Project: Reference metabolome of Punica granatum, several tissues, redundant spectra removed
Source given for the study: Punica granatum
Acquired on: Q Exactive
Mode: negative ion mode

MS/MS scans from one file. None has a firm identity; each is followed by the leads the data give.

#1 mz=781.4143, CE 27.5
61.988 / 36, 78.959 / 573 = O3P-, 79.957 / 46, 80.965 / 208, 83.050 / 63 = C5H7O-, 94.981 / 48, 96.970 / 143 = H2O4P-, 152.996 / 114 = C3H6O5P-, 163.113 / 39 = C11H15O-, 164.986 / 41, 209.119 / 533 = C12H17O3-, 225.007 / 40, 227.129 / 39 = C12H19O4-, 241.012 / 249 = C6H10O8P-, 255.233 / 304 = C16H31O2-, 259.023 / 38 = C6H12O9P-, 763.393 / 41, 781.414 / 999 = precursor
Identity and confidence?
Probably PI 28:2;O2, C37H67O15P, as [M-H]-.

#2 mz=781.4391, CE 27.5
59.014 / 138 = C2H3O2-, 71.014 / 52 = C3H3O2-, 97.030 / 61 = C5H5O2-, 99.009 / 90 = C4H3O3-, 162.839 / 41, 163.113 / 81 = C11H15O-, 181.124 / 164 = C11H17O2-, 207.103 / 507 = C12H15O3-, 225.113 / 999 = C12H17O4-, 226.117 / 70, 243.124 / 94 = C12H19O5-, 277.217 / 860 = C18H29O2-, 278.221 / 81, 443.195 / 40, 461.203 / 391 = C21H33O11-, 462.207 / 47, 721.417 / 287 = C39H61O12- (loss of C2H4O2), 722.424 / 60
Best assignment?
Best ion formula, uncertain: C41H65O14-.

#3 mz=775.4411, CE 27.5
61.988 / 338, 64.032 / 262 = C5H4-•, 164.936 / 314, 211.134 / 999 = C12H19O3-, 277.217 / 707 = C18H29O2-, 303.909 / 308, 361.339 / 361
Best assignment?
Best ion formula, uncertain: C39H68O13P-.

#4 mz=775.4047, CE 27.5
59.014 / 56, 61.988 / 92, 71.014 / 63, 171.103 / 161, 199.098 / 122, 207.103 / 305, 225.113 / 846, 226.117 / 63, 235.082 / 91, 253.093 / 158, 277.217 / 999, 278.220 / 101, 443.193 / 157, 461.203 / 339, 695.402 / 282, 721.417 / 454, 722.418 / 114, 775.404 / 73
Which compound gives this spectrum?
Fragments with one fitting formula: 171.103 C9H15O3-, 71.014 C3H3O2-, 59.014 C2H3O2-. No formula scored well. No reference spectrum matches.

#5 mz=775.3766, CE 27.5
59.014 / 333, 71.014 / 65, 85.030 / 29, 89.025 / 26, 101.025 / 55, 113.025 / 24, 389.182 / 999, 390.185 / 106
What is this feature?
Fragments with one fitting formula: 101.025 C4H5O3-, 71.014 C3H3O2-, 59.014 C2H3O2-. No formula scored well. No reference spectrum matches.

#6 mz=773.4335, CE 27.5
59.014 / 51 = C2H3O2-, 61.988 / 60, 71.014 / 44 = C3H3O2-, 83.050 / 46 = C5H7O-, 85.030 / 41 = C4H5O2-, 96.960 / 264, 116.929 / 49, 171.103 / 131 = C9H15O3-, 209.118 / 999 = C12H17O3-, 210.122 / 60, 211.134 / 106 = C12H19O3-, 227.129 / 133 = C12H19O4-, 229.144 / 80 = C12H21O4-, 235.083 / 68 = C9H15O7-, 253.093 / 176 = C9H17O8-, 309.207 / 78 = C18H29O4-, 327.218 / 611 = C18H31O5-, 328.221 / 54
Annotation?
Best ion formula, uncertain: C39H65O15-.

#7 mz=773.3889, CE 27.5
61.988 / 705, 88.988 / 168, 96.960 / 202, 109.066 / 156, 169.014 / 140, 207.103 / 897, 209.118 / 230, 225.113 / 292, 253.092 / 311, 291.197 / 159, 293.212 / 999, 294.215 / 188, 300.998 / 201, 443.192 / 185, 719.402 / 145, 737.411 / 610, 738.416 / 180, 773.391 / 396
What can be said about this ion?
Fragments with one fitting formula: 109.066 C7H9O-. No formula scored well. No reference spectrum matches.

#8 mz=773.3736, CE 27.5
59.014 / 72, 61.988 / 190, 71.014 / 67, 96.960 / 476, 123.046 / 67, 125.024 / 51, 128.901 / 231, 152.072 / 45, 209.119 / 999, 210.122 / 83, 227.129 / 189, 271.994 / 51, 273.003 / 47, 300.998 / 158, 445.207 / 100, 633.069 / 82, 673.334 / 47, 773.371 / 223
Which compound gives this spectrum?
Fragments with one fitting formula: 125.024 C6H5O3-, 123.046 C7H7O2-, 71.014 C3H3O2-, 59.014 C2H3O2-. No formula scored well. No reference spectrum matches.

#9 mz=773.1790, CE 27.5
93.035 / 87 = C6H5O-, 107.014 / 73, 111.045 / 161 = C6H7O2-, 123.009 / 173, 125.025 / 264 = C6H5O3-, 139.004 / 47, 151.004 / 121, 155.035 / 85 = C7H7O4-, 169.014 / 538 = C7H5O5-, 173.046 / 58 = C7H9O5-, 211.025 / 111 = C9H7O6-, 271.046 / 50 = C11H11O8-, 275.020 / 64 = C13H7O7-, 300.999 / 148, 331.067 / 193 = C13H15O10-, 469.099 / 284 = C20H21O13-, 487.110 / 999 = C20H23O14-, 488.112 / 115
Which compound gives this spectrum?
C32H37O22-; most likely C32H38O22 as [M-H]-. No structure assigned.

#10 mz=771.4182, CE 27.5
59.014 / 145 = C2H3O2-, 71.014 / 247 = C3H3O2-, 78.959 / 90, 96.960 / 999, 97.030 / 98 = C5H5O2-, 163.113 / 89 = C11H15O-, 171.103 / 619 = C9H15O3-, 197.118 / 110 = C11H17O3-, 201.114 / 254 = C10H17O4-, 207.103 / 211 = C12H15O3-, 209.119 / 478 = C12H17O3-, 211.134 / 449 = C12H19O3-, 225.114 / 330 = C12H17O4-, 227.129 / 113 = C12H19O4-, 253.093 / 293 = C9H17O8-, 291.197 / 326 = C18H27O3-, 309.208 / 455 = C18H29O4-, 341.233 / 200 = C19H33O5-
What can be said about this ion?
Best ion formula, uncertain: C39H63O15-.

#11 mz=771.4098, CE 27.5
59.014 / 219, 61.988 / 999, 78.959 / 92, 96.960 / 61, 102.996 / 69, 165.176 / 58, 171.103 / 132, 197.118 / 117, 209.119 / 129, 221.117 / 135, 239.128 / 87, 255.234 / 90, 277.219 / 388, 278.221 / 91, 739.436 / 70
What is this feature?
Fragments with one fitting formula: 171.103 C9H15O3-, 59.014 C2H3O2-. No formula scored well. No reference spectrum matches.

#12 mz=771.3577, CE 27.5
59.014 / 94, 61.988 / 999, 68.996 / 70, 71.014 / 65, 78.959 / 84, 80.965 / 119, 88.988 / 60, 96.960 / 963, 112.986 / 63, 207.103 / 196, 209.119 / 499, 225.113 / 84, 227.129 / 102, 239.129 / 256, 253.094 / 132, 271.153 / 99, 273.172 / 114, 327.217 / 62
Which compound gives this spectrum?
Fragments with one fitting formula: 71.014 C3H3O2-, 59.014 C2H3O2-. No formula scored well. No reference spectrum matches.

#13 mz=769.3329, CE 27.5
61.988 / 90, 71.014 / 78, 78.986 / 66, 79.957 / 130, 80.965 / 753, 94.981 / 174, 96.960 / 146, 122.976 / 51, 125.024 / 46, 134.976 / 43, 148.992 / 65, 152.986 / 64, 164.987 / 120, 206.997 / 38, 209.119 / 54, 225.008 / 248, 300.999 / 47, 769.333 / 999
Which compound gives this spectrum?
Fragments with one fitting formula: 125.024 C6H5O3-, 71.014 C3H3O2-. No formula scored well. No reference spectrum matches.

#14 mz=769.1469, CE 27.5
107.014 / 33, 108.022 / 89, 109.030 / 23, 125.025 / 579 = C6H5O3-, 152.012 / 67, 153.019 / 42 = C7H5O4-, 168.006 / 25, 169.014 / 999 = C7H5O5-, 170.017 / 51, 211.025 / 75 = C9H7O6-, 261.006 / 36, 271.046 / 44 = C11H11O8-, 285.062 / 148 = C12H13O8-, 300.998 / 65, 313.056 / 81, 331.068 / 30, 483.078 / 640 = C20H19O14-, 484.081 / 77
Best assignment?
Best ion formula, uncertain: C32H33O22-.

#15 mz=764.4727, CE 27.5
59.014 / 177 = C2H3O2-, 78.959 / 239 = O3P-, 83.050 / 83 = C5H7O-, 163.113 / 72 = C11H15O-, 165.129 / 43 = C11H17O-, 168.043 / 65 = C4H11NO4P-, 209.118 / 982 = C12H17O3-, 210.122 / 67, 223.134 / 35, 224.069 / 53 = C7H15NO5P-, 227.129 / 135 = C12H19O4-, 241.145 / 161 = C13H21O4-, 255.233 / 774 = C16H31O2-, 256.238 / 55, 480.310 / 47 = C23H47NO7P-, 690.435 / 999 = C35H65NO10P- (loss of C3H6O2), 691.439 / 222, 704.452 / 74 = C36H67NO10P- (loss of C2H4O2)
Annotation?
Tentatively the lipid PC 28:2;O2 (C36H68NO10P, [M+CH3COO]-).

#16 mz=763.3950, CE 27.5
69.968 / 46, 71.014 / 94 = C3H3O2-, 78.986 / 76 = CH3O2S-, 79.957 / 143, 80.965 / 835 = HO3S-, 85.030 / 30, 87.009 / 33, 94.981 / 215 = CH3O3S-, 122.976 / 40 = C2H3O4S-, 125.024 / 35 = C6H5O3-, 134.976 / 58 = C3H3O4S-, 148.992 / 57 = C4H5O4S-, 152.986 / 74 = C3H5O5S-, 164.987 / 145 = C4H5O5S-, 206.998 / 29, 225.008 / 254 = C6H9O7S-, 507.154 / 32, 763.395 / 999 = precursor
Annotation?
Tentatively the lipid SQDG 28:3;O2 (C37H64O14S, [M-H]-).

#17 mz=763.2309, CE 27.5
59.014 / 84 = C2H3O2-, 71.014 / 81 = C3H3O2-, 89.025 / 56 = C3H5O3-, 96.960 / 161, 101.024 / 42 = C4H5O3-, 107.014 / 57, 113.024 / 20, 123.009 / 46, 125.025 / 379 = C6H5O3-, 151.004 / 42, 169.014 / 585 = C7H5O5-, 170.018 / 21, 241.035 / 36, 300.999 / 45, 313.057 / 173 = C13H13O9-, 323.135 / 246 = C13H23O9-, 439.088 / 999 = C19H19O12-, 440.091 / 94
Identity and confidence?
Best ion formula, uncertain: C32H43O21-.

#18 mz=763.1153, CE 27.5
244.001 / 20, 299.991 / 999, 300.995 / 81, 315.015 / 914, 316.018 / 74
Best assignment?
Best ion formula, uncertain: C36H27O19-.

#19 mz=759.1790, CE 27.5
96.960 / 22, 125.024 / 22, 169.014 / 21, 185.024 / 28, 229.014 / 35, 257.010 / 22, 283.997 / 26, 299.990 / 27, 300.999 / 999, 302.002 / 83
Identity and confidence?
Best ion formula, uncertain: C35H35O19-. Likely class: Tannins.

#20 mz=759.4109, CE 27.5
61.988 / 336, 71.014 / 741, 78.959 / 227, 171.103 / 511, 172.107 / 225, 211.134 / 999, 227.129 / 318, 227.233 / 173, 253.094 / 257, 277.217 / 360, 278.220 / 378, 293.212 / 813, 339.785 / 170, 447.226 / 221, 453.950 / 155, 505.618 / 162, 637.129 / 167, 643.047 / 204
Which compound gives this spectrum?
Fragments with one fitting formula: 171.103 C9H15O3-, 71.014 C3H3O2-. No formula scored well. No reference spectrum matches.

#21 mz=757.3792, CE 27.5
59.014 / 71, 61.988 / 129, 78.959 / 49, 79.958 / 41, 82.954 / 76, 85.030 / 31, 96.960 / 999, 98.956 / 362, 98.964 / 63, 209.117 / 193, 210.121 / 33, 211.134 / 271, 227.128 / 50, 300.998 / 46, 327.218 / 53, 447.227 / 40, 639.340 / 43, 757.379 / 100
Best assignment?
Best ion formula, uncertain: C35H62ClO15-. Some main peaks are unassigned, so the spectrum may be mixed.

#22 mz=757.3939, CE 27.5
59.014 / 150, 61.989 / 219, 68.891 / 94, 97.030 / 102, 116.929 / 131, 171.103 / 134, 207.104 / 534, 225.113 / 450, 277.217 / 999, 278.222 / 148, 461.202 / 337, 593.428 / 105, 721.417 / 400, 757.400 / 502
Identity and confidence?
Mass differences fit HCl to 721.417. Fragments with one fitting formula: 171.103 C9H15O3-, 97.030 C5H5O2-, 59.014 C2H3O2-. No formula scored well. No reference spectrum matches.

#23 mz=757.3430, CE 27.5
59.014 / 140 = C2H3O2-, 61.988 / 560, 71.014 / 191 = C3H3O2-, 82.954 / 160 = ClO3-, 88.988 / 99 = C2HO4-, 96.960 / 556, 101.024 / 79 = C4H5O3-, 109.066 / 101 = C7H9O-, 163.113 / 120 = C11H15O-, 207.103 / 364 = C12H15O3-, 209.118 / 999 = C12H17O3-, 225.114 / 284 = C12H17O4-, 227.129 / 195 = C12H19O4-, 253.093 / 122 = C9H17O8-, 285.041 / 108 = C15H9O6-, 300.999 / 93, 461.203 / 95 = C21H33O11-, 671.327 / 136
What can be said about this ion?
Best ion formula, uncertain: C34H58ClO16-.

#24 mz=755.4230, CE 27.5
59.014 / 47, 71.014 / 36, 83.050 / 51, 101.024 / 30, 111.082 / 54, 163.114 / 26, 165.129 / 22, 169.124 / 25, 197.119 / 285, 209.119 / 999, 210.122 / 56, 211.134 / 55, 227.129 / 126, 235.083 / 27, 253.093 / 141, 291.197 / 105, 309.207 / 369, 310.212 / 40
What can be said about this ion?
Formula candidates: C39H63O14-, score 0.87. If C39H63O14-: fragments: 309.207 C18H29O4-, 291.197 C18H27O3-, 253.093 C9H17O8-, 227.129 C12H19O4-, 211.134 C12H19O3-, 209.119 C12H17O3-, 197.119 C11H17O3-, 111.082 C7H11O-, 83.050 C5H7O-, 59.014 C2H3O2-. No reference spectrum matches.

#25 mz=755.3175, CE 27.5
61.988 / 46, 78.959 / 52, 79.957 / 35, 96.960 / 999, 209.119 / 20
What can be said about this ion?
Formula candidates: C36H56N2O9PS2-, score 0.33; C27H56N4O16PS-, score 0.17. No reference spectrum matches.
